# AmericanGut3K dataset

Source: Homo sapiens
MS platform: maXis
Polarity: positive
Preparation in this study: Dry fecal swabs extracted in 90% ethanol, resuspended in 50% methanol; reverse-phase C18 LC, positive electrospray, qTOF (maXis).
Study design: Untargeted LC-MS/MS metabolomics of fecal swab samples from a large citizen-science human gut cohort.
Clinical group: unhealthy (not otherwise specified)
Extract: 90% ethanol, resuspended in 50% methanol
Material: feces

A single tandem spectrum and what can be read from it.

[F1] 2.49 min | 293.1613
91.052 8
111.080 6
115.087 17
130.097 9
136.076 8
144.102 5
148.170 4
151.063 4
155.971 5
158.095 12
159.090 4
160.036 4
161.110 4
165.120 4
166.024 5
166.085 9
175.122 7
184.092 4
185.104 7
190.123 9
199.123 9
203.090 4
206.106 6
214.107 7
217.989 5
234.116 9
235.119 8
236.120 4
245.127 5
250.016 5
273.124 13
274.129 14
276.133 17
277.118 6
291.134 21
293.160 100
Fragments with one fitting formula: 166.024 C6H4N3O3+, 144.102 C7H14NO2+, 130.097 C5H12N3O+, 111.080 C7H11O+. Formula: undetermined. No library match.
